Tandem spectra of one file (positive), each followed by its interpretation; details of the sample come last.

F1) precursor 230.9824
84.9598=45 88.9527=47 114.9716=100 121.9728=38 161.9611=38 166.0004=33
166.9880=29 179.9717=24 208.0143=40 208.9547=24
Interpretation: Likely inorganic or metal-containing ion. Confidence 0.80. CE 25.

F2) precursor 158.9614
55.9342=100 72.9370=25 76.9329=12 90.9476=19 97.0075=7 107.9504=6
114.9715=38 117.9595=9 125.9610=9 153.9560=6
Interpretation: Likely inorganic or metal-containing ion. Confidence 0.80. CE 30.

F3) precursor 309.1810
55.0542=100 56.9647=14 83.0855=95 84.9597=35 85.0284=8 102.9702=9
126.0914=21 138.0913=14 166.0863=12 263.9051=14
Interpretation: Ion formula probably C16H25N2O4+. The call may need more than this one scan. Confidence 0.51. CE 50.
Peaks:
55.0542 C4H7+
83.0855 C6H11+
85.0284 C4H5O2+
126.0914 C7H12NO+ loss of C9H13NO3
138.0913 C8H12NO+ loss of C8H13NO3
166.0863 C9H12NO2+ loss of C7H13NO2

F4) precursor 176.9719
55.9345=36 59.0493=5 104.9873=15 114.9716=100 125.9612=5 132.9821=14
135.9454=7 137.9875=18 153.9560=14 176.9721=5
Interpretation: Likely inorganic or metal-containing ion. Confidence 0.80. CE 25.

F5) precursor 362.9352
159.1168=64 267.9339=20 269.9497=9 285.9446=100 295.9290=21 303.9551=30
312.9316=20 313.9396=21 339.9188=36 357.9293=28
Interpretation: Likely inorganic or metal-containing ion. Confidence 0.80. CE 30.

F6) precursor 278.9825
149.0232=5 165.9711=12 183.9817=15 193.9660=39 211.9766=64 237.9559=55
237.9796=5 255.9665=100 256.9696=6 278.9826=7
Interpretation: Likely inorganic or metal-containing ion. Confidence 0.80. CE 20.

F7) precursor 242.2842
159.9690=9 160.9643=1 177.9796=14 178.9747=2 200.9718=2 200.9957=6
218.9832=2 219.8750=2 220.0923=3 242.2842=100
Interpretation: Ion formula C16H36N+; adduct and structure open. This scan alone may not settle the call. CE 10.

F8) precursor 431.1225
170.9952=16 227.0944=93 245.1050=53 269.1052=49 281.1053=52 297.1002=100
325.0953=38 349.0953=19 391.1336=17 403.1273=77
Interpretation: Likely metal adduct ion. Confidence 0.81. CE 30.

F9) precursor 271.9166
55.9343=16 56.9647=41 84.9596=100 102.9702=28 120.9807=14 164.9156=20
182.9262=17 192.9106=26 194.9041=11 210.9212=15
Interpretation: Likely inorganic or metal-containing ion. Confidence 0.80. CE 50.

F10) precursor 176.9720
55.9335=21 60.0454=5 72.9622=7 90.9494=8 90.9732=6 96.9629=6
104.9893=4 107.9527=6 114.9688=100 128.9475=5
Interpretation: Likely inorganic or metal-containing ion. Confidence 0.80. CE 25.

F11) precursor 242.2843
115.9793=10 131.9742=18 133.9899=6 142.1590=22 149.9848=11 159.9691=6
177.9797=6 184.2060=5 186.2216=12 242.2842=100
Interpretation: Tentatively Tetrabutylammonium, CCCC[N+](CCCC)(CCCC)CCCC (C16H36N, [M]+). CE 30.

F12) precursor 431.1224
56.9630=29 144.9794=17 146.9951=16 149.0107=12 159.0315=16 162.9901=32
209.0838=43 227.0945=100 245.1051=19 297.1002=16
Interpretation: Likely metal adduct ion. This scan alone may not settle the call. Confidence 0.80. CE 50.

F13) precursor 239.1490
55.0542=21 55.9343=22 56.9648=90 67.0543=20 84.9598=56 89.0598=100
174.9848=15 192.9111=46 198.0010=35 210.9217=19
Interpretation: Ion formula probably C10H23O6+. This scan alone may not settle the call. Some main peaks are unassigned, so the spectrum may be mixed. CE 50.

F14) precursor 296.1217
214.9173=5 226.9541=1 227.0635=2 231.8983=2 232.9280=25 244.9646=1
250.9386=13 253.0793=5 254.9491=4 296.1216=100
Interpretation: Ion formula C17H18N3S+; adduct and structure open. This scan alone may not settle the call. CE 20.

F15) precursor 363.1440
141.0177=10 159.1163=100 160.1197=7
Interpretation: Ion formula probably C19H23O7+. Confidence 0.77. CE 30.
Peaks:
141.0177 C6H5O4+
159.1163 C12H15+

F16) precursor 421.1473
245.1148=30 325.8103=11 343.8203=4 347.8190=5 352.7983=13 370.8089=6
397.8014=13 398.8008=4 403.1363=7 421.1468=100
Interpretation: Ion formula probably C19H26NaO9+. This scan alone may not settle the call. CE 25.

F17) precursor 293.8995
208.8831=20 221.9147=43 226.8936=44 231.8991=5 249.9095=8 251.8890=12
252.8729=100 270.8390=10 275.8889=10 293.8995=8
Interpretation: Likely inorganic or metal-containing ion. Confidence 0.80. CE 25.

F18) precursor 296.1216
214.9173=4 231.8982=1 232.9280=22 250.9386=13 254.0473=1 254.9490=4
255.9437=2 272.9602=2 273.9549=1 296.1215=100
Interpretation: Ion formula C17H18N3S+; adduct and structure open. This scan alone may not settle the call. CE 10.

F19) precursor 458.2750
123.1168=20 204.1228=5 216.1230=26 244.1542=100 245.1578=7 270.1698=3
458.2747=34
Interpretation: Tentatively CCCOC(=O)CCC(=O)OC1CC(C)(C)N(CCOC(=O)CCC(=O)OC)C(C)(C)C1 (C23H39NO8, [M+H]+). Confidence 0.59. CE 25.
Chance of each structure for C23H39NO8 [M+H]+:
CCCOC(=O)CCC(=O)OC1CC(C)(C)N(CCOC(=O)CCC(=O)OC)C(C)(C)C1: 59%
not listed: 41%
Peaks:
123.1168 C9H15+
204.1228 C9H18NO4+
216.1230 C10H18NO4+
244.1542 C12H22NO4+
458.2747 C23H40NO8+ precursor

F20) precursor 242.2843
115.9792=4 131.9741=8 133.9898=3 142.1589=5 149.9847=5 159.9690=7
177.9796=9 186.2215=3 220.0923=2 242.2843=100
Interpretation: Ion formula C16H36N+; adduct and structure open. This scan alone may not settle the call. CE 25.

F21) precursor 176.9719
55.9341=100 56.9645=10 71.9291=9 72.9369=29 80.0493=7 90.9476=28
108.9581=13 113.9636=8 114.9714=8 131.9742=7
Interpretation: Likely inorganic or metal-containing ion. Confidence 0.80. CE 50.

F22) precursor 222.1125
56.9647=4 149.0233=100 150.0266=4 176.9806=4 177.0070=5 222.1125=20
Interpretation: Ion formula probably C12H16NO3+. Confidence 0.78. CE 30.
Peaks:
149.0233 C8H5O3+ loss of C4H11N
222.1125 C12H16NO3+ precursor

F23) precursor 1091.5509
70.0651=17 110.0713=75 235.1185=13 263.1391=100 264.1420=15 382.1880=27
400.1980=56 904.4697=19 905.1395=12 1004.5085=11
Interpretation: Ion formula probably C51H75N14O11S+. Confidence 0.53. CE 25.
Peaks:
70.0651 C4H8N+
110.0713 C5H8N3+
382.1880 C20H24N5O3+
1004.5085 C51H66N13O9+ loss of H9NO2S

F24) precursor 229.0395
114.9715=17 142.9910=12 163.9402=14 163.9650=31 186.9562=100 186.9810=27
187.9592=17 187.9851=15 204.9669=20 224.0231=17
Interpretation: Likely inorganic or metal-containing ion. Confidence 0.65. CE 10.

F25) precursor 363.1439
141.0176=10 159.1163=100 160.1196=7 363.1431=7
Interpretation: Ion formula probably C19H23O7+. Confidence 0.77. CE 20.
Peaks:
141.0176 C6H5O4+
159.1163 C12H15+
363.1431 C19H23O7+ precursor

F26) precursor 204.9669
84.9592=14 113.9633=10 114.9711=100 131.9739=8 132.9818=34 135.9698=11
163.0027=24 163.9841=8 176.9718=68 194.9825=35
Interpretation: Likely inorganic or metal-containing ion. Confidence 0.80. CE 20.

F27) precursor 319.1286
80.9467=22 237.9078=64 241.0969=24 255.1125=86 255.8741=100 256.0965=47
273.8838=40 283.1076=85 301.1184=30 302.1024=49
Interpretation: Ion formula probably C16H19N2O5+. CE 25.

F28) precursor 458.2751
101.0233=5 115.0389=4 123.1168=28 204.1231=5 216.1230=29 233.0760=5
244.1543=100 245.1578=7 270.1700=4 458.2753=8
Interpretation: Tentatively CCCOC(=O)CCC(=O)OC1CC(C)(C)N(CCOC(=O)CCC(=O)OC)C(C)(C)C1 (C23H39NO8, [M+H]+). Class: Carboxylic acids and derivatives. Confidence 0.62. CE 30.
Chance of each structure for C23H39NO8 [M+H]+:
CCCOC(=O)CCC(=O)OC1CC(C)(C)N(CCOC(=O)CCC(=O)OC)C(C)(C)C1: 62%
not listed: 38%
Peaks:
101.0233 C4H5O3+
123.1168 C9H15+
204.1231 C9H18NO4+
216.1230 C10H18NO4+
244.1543 C12H22NO4+
270.1700 C14H24NO4+ loss of C9H16O4
458.2753 C23H40NO8+ precursor

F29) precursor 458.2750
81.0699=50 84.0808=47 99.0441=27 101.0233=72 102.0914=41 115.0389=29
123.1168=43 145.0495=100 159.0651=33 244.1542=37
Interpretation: Ion formula probably C23H40NO8+. Confidence 0.74. CE 50.
Peaks:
81.0699 C6H9+
84.0808 C5H10N+
99.0441 C5H7O2+
101.0233 C4H5O3+
102.0914 C5H12NO+
115.0389 C5H7O3+
123.1168 C9H15+
145.0495 C6H9O4+
159.0651 C7H11O4+
244.1542 C12H22NO4+

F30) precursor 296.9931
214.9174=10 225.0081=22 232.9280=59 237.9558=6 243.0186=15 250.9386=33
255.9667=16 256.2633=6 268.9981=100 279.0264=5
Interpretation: Likely inorganic or metal-containing ion. Confidence 0.80. CE 20.

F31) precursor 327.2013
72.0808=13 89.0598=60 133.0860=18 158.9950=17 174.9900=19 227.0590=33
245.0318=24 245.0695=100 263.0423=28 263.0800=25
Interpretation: Ion formula C14H31O8+; adduct and structure open. This ion alone may not settle the call. Some main peaks are unassigned, so the spectrum may be mixed. CE 30.

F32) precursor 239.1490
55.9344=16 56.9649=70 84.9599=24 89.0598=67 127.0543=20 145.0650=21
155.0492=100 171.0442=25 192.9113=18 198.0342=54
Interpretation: Ion formula C10H23O6+; adduct and structure open. This scan alone may not settle the call. Some main peaks are unassigned, so the spectrum may be mixed. CE 50.

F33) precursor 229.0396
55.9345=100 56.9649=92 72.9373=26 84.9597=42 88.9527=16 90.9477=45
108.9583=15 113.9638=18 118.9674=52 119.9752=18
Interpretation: Likely inorganic or metal-containing ion. Confidence 0.65. CE 50.

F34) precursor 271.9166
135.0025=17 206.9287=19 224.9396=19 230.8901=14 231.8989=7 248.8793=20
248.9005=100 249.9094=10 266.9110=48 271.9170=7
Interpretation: Likely inorganic or metal-containing ion. Confidence 0.80. CE 10.

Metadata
Organism listed for the study: Homo sapiens
Dataset: Recurrent unidentified spectra of human plasma (consensus spectra)
